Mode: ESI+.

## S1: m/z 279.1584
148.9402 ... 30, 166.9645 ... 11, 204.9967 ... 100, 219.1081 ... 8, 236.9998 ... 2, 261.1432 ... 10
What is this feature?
Ion formula C16H23O4+; adduct and structure open. This scan alone may not settle the call. Some main peaks are unassigned, so the spectrum may be mixed. Retention 30.9 min.

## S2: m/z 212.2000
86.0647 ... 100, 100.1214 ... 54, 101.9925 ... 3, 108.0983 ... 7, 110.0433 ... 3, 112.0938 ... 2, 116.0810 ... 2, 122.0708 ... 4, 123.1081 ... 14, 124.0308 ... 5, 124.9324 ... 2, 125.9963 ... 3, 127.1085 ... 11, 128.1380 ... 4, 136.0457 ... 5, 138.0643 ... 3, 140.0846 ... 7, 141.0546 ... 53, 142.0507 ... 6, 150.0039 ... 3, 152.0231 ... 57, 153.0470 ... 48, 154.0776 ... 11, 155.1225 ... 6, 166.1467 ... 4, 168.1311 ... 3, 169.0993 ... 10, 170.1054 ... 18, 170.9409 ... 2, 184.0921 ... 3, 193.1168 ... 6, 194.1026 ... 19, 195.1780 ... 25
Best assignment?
Tentative composition C13H26NO+. Some main peaks are unassigned, so the spectrum may be mixed. Retention 31.0 min.

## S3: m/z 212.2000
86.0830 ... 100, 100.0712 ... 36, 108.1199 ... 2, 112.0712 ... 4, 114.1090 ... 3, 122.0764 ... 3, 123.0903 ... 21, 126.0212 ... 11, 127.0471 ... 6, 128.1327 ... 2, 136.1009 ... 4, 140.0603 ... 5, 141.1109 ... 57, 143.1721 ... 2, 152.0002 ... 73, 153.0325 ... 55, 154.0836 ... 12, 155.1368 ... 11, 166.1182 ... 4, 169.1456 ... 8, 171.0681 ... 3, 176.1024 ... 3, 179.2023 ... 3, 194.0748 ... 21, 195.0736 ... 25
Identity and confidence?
Tentative composition C13H26NO+. Some main peaks are unassigned, so the spectrum may be mixed. Retention 30.7 min.

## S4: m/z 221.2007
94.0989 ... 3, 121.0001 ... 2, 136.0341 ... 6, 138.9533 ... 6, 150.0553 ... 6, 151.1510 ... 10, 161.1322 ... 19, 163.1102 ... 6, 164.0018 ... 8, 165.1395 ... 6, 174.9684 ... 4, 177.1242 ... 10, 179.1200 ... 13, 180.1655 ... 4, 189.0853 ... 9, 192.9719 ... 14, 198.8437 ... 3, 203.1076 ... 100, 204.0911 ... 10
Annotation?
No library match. Formula: undetermined. Fragments with one fitting formula: 165.1395 C10H17N2+, 161.1322 C12H17+. Retention 30.8 min.

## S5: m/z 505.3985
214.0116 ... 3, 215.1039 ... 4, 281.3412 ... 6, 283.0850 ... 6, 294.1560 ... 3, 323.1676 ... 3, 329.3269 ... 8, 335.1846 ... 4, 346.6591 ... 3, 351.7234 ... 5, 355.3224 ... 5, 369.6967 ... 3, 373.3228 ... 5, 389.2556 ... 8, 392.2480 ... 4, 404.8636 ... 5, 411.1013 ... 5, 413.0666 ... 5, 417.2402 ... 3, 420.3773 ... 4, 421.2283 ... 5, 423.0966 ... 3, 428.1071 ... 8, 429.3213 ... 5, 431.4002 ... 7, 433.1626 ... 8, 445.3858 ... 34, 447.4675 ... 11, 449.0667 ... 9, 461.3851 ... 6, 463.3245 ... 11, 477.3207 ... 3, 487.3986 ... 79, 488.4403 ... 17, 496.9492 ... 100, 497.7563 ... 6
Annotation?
Tentative composition C30H53N2O4+. This scan alone may not settle the call. Some main peaks are unassigned, so the spectrum may be mixed. Retention 31.1 min.

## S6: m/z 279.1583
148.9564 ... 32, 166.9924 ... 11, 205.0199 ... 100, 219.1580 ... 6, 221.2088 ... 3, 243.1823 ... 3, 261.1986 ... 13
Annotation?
Ion formula C16H23O4+; adduct and structure open. This scan alone may not settle the call. Some main peaks are unassigned, so the spectrum may be mixed. Retention 31.2 min.

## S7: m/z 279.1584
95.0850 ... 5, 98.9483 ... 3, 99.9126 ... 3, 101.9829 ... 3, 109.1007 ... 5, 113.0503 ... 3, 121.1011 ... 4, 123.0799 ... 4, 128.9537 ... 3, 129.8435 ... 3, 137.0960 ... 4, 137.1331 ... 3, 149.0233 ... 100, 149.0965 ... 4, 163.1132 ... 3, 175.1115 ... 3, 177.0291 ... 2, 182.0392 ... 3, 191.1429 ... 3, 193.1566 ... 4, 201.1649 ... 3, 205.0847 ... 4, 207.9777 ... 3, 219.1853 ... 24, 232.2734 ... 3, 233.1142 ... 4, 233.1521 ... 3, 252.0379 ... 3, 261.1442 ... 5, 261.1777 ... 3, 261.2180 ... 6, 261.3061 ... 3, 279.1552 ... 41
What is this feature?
C16H23O4+; most likely C16H22O4 as [M+H]+. No structure assigned. Class: Benzene and substituted derivatives. Retention 30.9 min.
Fragment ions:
  95.0850 = C7H11+
  109.1007 = C8H13+
  137.0960 = C9H13O+
  149.0233 = C8H5O3+
  149.0965 = C10H13O+
Structure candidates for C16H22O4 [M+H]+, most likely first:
  Dibutyl phthalate, CCCCOC(=O)c1ccccc1C(=O)OCCCC, p=0.30
  Diisobutyl phthalate, CC(C)COC(=O)c1ccccc1C(=O)OCC(C)C, p=0.08
  Octyl hydrogen phthalate, CCCCCCCCOC(=O)c1ccccc1C(=O)O, p=0.05
  not listed, p=0.57

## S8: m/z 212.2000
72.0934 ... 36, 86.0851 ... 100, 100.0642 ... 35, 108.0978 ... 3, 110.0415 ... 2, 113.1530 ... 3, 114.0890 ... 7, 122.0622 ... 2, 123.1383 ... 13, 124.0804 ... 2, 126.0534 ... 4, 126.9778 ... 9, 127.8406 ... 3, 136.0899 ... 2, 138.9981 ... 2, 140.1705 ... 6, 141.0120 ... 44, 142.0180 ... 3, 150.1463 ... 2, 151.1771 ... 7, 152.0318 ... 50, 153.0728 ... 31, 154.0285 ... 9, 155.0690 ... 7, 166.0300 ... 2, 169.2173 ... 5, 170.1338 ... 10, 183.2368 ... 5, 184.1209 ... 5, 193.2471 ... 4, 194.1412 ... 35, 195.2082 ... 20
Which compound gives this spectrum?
Tentative composition C13H26NO+. Some main peaks are unassigned, so the spectrum may be mixed. Retention 31.2 min.

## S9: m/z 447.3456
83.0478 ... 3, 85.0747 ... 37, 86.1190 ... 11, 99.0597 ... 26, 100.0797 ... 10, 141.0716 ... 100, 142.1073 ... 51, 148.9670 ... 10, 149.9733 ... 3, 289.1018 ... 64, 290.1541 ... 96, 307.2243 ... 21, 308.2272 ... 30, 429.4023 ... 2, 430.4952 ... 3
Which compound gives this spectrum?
Tentative composition C28H47O4+. Some main peaks are unassigned, so the spectrum may be mixed. Retention 30.7 min.

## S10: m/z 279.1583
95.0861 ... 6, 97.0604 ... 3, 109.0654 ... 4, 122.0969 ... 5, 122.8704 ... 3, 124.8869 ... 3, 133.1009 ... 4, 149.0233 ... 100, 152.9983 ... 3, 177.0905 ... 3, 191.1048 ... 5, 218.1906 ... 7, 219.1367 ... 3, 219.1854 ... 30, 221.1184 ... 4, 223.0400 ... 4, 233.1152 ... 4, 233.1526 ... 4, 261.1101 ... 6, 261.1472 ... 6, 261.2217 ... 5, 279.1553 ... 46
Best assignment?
C16H23O4+; most likely C16H22O4 as [M+H]+. No structure assigned. Class: Benzene and substituted derivatives. Retention 30.6 min.
Fragment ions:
  95.0861 = C7H11+
  149.0233 = C8H5O3+
  261.1472 = C16H21O3+
Structure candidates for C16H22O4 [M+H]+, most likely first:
  Dibutyl phthalate, CCCCOC(=O)c1ccccc1C(=O)OCCCC, p=0.10
  Octyl hydrogen phthalate, CCCCCCCCOC(=O)c1ccccc1C(=O)O, p=0.03
  not listed, p=0.87

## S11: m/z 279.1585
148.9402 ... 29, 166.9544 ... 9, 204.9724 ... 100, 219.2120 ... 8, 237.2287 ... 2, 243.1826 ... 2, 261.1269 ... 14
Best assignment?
Ion formula C16H23O4+; adduct and structure open. This scan alone may not settle the call. Some main peaks are unassigned, so the spectrum may be mixed. Retention 30.8 min.

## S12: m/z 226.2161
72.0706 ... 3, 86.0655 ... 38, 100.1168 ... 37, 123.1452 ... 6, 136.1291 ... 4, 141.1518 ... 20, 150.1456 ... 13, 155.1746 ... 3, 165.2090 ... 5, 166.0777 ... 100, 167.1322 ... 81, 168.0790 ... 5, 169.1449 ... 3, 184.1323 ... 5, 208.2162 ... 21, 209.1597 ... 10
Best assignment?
Tentative composition C14H28NO+. Some main peaks are unassigned, so the spectrum may be mixed. Retention 31.1 min.

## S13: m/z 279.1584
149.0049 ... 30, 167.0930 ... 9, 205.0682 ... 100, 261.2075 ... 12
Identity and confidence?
Ion formula C16H23O4+; adduct and structure open. This scan alone may not settle the call. Some main peaks are unassigned, so the spectrum may be mixed. Retention 31.0 min.

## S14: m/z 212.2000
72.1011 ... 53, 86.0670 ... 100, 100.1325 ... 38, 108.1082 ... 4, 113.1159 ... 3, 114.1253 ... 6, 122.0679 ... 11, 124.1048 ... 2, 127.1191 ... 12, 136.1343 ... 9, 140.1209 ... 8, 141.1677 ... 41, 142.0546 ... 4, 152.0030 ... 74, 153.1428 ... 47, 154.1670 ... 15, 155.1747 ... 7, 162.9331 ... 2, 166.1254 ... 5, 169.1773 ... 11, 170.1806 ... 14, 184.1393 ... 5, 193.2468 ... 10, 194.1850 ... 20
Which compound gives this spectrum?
Tentative composition C13H26NO+. This scan alone may not settle the call. Some main peaks are unassigned, so the spectrum may be mixed. Retention 30.9 min.

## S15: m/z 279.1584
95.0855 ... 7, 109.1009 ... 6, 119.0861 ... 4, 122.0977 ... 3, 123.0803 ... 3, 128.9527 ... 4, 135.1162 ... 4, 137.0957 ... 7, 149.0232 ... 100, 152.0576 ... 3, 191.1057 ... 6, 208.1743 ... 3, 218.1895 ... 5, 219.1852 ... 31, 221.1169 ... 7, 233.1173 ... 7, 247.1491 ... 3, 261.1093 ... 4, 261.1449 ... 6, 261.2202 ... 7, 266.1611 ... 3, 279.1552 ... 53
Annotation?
C16H23O4+; most likely C16H22O4 as [M+H]+. No structure assigned. Retention 31.0 min.
Fragment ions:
  95.0855 = C7H11+
  109.1009 = C8H13+
  135.1162 = C10H15+
  137.0957 = C9H13O+
  149.0232 = C8H5O3+
  191.1057 = C12H15O2+
  221.1169 = C13H17O3+
  233.1173 = C14H17O3+

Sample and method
Mass spectrometer: LTQ Velos ETD
Method: LC-MS/MS lipidomics, positive mode
Run type: blank
Data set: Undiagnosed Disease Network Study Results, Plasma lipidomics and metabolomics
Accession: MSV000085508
